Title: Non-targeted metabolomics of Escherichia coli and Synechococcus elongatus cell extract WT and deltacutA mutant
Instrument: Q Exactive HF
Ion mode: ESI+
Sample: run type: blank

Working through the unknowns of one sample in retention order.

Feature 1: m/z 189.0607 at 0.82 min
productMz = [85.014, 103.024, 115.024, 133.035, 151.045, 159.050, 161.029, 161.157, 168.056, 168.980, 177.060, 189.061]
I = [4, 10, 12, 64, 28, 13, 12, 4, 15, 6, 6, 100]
Neutral losses: C2H4 to 161.029, CH2O to 159.050.

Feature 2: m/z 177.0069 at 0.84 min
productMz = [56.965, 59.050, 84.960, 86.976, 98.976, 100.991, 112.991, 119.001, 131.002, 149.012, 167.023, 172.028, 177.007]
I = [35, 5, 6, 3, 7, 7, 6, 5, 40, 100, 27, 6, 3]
Probably not a sample metabolite as such: calcium adduct ion, CaC4H9O5+.

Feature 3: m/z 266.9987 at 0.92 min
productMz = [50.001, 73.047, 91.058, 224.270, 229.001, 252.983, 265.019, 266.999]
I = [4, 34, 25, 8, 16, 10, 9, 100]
Likely metal adduct ion.

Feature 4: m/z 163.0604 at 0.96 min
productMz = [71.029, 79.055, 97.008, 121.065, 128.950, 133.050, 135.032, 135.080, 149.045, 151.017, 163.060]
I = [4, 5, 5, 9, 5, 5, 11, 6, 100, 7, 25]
Likely siloxane background ion.

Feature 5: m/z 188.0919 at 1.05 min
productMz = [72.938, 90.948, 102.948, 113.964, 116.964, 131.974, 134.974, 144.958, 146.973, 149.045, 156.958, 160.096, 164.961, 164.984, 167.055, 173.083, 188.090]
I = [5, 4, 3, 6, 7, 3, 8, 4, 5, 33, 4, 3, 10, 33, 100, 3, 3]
Likely siloxane background ion.

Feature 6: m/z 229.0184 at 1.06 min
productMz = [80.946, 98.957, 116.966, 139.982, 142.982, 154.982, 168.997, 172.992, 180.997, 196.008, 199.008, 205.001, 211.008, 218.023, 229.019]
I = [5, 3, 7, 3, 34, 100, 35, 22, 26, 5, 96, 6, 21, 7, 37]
Neutral losses: H2O to 211.008, CH2O to 199.008, C2H4O2 to 168.997.

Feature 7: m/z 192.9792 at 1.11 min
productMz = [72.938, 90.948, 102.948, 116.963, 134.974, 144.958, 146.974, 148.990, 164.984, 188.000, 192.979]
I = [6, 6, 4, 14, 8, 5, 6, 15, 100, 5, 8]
Likely inorganic or metal-containing ion.

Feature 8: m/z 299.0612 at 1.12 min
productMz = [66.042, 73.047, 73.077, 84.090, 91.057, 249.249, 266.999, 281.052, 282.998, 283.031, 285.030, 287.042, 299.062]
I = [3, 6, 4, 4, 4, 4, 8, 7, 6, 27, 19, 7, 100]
Likely metal adduct ion.
